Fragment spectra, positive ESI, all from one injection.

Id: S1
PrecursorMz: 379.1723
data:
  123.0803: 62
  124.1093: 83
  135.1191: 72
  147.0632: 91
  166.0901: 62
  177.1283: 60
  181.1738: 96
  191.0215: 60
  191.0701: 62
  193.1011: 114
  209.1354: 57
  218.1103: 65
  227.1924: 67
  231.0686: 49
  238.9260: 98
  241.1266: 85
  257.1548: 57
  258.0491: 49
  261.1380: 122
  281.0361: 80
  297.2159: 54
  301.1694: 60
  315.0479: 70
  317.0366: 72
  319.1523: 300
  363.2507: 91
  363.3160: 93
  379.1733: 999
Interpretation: Tentative composition C18H28NaO7+. A better scan would help confirm this. tR 4.5 min.

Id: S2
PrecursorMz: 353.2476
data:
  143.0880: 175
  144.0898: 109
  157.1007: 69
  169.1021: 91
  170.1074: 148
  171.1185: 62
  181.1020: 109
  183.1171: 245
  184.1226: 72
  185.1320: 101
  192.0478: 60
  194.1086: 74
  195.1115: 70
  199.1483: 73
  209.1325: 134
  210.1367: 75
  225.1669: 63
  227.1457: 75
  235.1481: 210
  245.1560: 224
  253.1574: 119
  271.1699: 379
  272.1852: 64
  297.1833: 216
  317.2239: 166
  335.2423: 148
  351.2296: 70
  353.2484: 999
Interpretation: Composition C24H33O2+; not identified further. A better scan would help confirm this. tR 4.3 min.

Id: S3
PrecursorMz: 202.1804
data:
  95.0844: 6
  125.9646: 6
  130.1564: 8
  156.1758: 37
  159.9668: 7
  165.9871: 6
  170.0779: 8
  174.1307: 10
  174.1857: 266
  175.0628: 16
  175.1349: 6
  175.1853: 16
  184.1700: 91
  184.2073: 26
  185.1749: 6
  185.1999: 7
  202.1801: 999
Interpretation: Ion C11H24NO2+, likely [M+H]+ of C11H23NO2; structure open. A better scan would help confirm this. tR 4.3 min.
Peak formulas, by exact mass: 202.1801 = precursor; 184.1700 = C11H22NO+ (H2O lost); 174.1857 = C10H24NO+ (CO lost)

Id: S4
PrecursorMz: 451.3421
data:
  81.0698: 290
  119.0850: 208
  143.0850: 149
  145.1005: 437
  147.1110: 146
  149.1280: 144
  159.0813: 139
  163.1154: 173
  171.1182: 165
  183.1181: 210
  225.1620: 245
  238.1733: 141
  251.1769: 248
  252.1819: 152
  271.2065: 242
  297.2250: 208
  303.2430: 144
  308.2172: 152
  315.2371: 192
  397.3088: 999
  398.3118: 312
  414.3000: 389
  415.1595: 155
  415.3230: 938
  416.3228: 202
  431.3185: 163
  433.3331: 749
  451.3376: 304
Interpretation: Composition C27H47O5+; not identified further. tR 4.4 min.

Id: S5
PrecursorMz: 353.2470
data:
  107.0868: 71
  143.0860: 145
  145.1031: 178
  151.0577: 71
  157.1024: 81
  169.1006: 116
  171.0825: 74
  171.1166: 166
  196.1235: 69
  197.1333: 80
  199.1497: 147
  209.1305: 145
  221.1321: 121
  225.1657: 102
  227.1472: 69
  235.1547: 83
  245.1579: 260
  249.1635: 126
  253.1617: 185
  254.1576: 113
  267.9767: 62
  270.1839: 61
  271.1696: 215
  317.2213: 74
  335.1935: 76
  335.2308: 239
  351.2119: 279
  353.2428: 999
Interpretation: Low-mass fragments fit 171.1166 C13H15+, 169.1006 C13H13+. tR 4.3 min.

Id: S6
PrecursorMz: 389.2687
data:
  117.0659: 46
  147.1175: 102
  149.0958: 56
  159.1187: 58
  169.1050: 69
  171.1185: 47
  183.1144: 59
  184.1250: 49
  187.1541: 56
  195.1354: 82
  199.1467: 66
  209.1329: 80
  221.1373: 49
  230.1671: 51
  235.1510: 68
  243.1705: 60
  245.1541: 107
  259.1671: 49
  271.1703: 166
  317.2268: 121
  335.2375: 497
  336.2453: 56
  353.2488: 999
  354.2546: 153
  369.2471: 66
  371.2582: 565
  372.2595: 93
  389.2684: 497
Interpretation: Composition C24H37O4+; not identified further. A better scan would help confirm this. tR 4.4 min.
Structure candidates, most likely first: 3,12-Diketocholanic acid, CC(CCC(=O)O)C1CCC2C3CCC4CC(=O)CCC4(C)C3CC(=O)C12C as [M+H]+ 9%; 3beta-Hydroxy-11-oxo-5beta-chol-8-en-24-oic Acid, CC(CCC(=O)O)C1CCC2C3=C(C(=O)CC21C)C1(C)CCC(O)CC1CC3 as [M+H]+ 5%; CC(CCC(=O)O)C1CCC2C3C(O)C(O)C4CC(O)CCC4(C)C3CC(O)C12C as [M+H-2H2O]+ 3%; 7-Ketodeoxycholic acid, CC(CCC(=O)O)C1CCC2C3C(=O)CC4CC(O)CCC4(C)C3CC(O)C12C as [M+H-H2O]+ 3%; none of these 80%
Peak formulas, by exact mass: 389.2684 = precursor; 371.2582 = C24H35O3+ (H2O lost); 335.2375 = C24H31O+ (3 H2O lost); 317.2268 = C24H29+ (H8O4 lost); 245.1541 = C16H21O2+; 209.1329 = C16H17+; 149.0958 = C10H13O+; 147.1175 = C11H15+

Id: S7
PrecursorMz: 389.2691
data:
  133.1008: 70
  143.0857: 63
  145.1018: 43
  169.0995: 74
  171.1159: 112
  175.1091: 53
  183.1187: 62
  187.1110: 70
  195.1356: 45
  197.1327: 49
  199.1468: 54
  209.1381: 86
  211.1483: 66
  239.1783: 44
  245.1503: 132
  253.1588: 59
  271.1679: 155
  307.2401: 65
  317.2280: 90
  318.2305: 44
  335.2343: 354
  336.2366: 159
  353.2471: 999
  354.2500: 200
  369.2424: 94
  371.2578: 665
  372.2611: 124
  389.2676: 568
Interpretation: Tentatively 7-Ketodeoxycholic acid, CC(CCC(=O)O)C1CCC2C3C(=O)CC4CC(O)CCC4(C)C3CC(O)C12C (C24H38O5, [M+H-H2O]+). tR 4.3 min.
Structure candidates, most likely first: 7-Ketodeoxycholic acid, CC(CCC(=O)O)C1CCC2C3C(=O)CC4CC(O)CCC4(C)C3CC(O)C12C as [M+H-H2O]+ 70%; CC(CCC(=O)O)C1CCC2C3=CCC4CC(O)CCC4(C)C3=CC(O)C21C as [M+H]+ 4%; none of these 26%
Peak formulas, by exact mass: 389.2676 = precursor; 371.2578 = C24H35O3+ (H2O lost); 353.2471 = C24H33O2+ (2 H2O lost); 271.1679 = C18H23O2+; 239.1783 = C18H23+; 211.1483 = C16H19+; 197.1327 = C15H17+; 187.1110 = C13H15O+; 171.1159 = C13H15+; 145.1018 = C11H13+; 143.0857 = C11H11+; 133.1008 = C10H13+

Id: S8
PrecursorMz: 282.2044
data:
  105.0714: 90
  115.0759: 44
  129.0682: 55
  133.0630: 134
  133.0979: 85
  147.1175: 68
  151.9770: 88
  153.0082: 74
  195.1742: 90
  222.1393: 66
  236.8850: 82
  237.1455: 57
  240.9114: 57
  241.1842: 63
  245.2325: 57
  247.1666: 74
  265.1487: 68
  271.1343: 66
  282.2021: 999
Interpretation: Tentative composition C14H29NNaO3+. Another ion of the same compound would help confirm this. tR 4.5 min.

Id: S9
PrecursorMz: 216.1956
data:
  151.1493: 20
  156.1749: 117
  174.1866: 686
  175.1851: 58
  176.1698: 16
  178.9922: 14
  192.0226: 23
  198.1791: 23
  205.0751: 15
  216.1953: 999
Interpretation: Composition C12H26NO2+; not identified further. A better scan would help confirm this. tR 4.5 min.

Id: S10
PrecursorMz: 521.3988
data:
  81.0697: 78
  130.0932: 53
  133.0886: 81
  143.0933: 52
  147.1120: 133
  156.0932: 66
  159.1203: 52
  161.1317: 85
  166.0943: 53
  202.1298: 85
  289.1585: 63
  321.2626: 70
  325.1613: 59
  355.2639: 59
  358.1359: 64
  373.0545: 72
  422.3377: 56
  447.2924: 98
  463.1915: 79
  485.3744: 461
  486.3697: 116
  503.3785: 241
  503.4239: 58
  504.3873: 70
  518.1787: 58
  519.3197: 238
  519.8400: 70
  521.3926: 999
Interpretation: Low-mass fragments fit 161.1317 C12H17+, 147.1120 C6H15N2O2+, 81.0697 C6H9+. tR 4.4 min.

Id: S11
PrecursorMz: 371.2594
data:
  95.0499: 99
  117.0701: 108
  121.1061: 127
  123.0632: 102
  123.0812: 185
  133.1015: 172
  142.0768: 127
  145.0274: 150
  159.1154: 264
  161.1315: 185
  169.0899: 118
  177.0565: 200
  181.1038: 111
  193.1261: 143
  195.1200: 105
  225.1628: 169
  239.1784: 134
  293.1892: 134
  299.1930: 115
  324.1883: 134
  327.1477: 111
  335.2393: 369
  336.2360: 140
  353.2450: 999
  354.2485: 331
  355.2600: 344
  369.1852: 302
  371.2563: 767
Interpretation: Composition C24H35O3+; not identified further. A better scan would help confirm this. tR 4.4 min.

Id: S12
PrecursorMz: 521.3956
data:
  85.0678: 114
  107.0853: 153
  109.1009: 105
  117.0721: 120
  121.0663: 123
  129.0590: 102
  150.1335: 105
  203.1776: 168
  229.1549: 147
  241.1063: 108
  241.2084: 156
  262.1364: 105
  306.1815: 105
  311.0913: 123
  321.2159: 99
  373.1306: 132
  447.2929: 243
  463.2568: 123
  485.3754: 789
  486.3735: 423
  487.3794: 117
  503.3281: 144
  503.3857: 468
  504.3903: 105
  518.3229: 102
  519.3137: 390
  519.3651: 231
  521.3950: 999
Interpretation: Tentative composition C30H53N2O5+. tR 4.4 min.

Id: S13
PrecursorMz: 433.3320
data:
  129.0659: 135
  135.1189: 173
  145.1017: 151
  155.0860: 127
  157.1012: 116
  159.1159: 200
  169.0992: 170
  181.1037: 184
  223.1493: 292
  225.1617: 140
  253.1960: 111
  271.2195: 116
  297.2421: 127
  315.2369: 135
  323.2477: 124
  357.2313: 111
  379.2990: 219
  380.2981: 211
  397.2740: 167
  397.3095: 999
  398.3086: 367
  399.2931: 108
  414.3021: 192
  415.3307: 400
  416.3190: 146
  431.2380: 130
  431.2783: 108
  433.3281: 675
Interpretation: Tentative composition C27H45O4+. tR 4.5 min.

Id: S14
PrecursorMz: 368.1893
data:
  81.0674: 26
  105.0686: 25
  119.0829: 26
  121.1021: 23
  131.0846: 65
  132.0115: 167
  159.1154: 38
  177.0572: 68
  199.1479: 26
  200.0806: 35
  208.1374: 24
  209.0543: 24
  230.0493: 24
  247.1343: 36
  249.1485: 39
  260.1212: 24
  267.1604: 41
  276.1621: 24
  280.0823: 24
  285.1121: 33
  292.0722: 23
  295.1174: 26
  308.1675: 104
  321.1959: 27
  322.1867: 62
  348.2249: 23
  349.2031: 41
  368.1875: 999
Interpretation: Tentative composition C19H30NO4S+. tR 4.4 min.

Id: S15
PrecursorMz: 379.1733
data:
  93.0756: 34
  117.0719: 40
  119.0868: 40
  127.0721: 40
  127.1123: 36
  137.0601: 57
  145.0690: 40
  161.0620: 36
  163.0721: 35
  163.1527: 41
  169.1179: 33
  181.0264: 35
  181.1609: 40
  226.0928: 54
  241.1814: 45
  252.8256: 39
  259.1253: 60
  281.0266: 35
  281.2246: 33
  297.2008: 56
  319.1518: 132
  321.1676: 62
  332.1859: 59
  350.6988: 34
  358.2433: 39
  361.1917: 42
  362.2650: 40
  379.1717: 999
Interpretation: Composition C18H28NaO7+; not identified further. A better scan would help confirm this. tR 4.5 min.

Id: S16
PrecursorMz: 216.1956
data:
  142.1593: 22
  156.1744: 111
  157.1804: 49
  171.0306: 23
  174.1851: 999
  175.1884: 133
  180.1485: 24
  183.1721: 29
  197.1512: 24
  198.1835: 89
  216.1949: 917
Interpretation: Ion C12H26NO2+, likely [M+H]+ of C12H25NO2; structure open. A better scan would help confirm this. tR 4.5 min.
Structure candidates for C12H25NO2 [M+H]+, most likely first: CC(=O)NCCCCCCCCCCO (in silico) 13%; CCCCCCCCN(CCO)C(C)=O (in silico) 4%; none of these 83%
Peak formulas, by exact mass: 216.1949 = precursor; 174.1851 = C10H24NO+ (C2H2O lost); 156.1744 = C10H22N+ (C2H4O2 lost)

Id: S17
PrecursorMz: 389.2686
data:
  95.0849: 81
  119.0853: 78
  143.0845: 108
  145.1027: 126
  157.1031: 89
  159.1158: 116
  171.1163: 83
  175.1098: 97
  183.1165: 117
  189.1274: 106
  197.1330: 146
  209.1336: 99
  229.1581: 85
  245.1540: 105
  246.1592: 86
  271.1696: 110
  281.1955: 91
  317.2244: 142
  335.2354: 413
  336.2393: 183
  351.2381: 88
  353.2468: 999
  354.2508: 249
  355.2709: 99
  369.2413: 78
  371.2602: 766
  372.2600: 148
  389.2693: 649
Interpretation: Tentatively 7-Ketodeoxycholic acid, CC(CCC(=O)O)C1CCC2C3C(=O)CC4CC(O)CCC4(C)C3CC(O)C12C (C24H38O5, [M+H-H2O]+). Class: Steroids and steroid derivatives. tR 4.3 min.
Structure candidates, most likely first: 7-Ketodeoxycholic acid, CC(CCC(=O)O)C1CCC2C3C(=O)CC4CC(O)CCC4(C)C3CC(O)C12C as [M+H-H2O]+ 69%; CC(CCC(=O)O)C1CCC2C3=CCC4CC(O)CCC4(C)C3=CC(O)C21C as [M+H]+ 4%; none of these 27%
Peak formulas, by exact mass: 389.2693 = precursor; 353.2468 = C24H33O2+ (2 H2O lost); 335.2354 = C24H31O+ (3 H2O lost); 271.1696 = C18H23O2+; 245.1540 = C16H21O2+; 229.1581 = C16H21O+; 197.1330 = C15H17+; 189.1274 = C13H17O+; 183.1165 = C14H15+; 171.1163 = C13H15+; 159.1158 = C12H15+; 143.0845 = C11H11+; 119.0853 = C9H11+; 95.0849 = C7H11+

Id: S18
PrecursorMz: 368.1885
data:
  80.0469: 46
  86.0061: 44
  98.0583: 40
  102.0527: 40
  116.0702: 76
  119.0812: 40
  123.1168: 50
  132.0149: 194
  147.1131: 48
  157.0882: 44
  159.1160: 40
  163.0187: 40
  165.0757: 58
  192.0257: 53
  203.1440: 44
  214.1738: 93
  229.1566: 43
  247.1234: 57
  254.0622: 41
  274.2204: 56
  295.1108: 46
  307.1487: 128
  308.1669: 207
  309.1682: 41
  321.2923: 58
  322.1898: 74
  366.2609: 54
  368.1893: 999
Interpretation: Tentative composition C19H30NO4S+. A better scan would help confirm this. tR 4.4 min.

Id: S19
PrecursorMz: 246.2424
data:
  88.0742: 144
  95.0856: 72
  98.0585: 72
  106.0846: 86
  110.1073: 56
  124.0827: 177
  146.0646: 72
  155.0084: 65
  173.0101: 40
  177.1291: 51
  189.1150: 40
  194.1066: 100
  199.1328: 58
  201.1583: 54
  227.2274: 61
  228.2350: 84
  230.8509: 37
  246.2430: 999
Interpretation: Composition C14H32NO2+; not identified further. A better scan would help confirm this. tR 4.3 min.

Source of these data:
Sample origin: Homo sapiens
Acquired on: maXis impact HD
This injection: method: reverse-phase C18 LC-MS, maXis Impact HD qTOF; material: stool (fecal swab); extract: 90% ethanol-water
Data set: American Gut Phase 1 - Metabolomics
MassIVE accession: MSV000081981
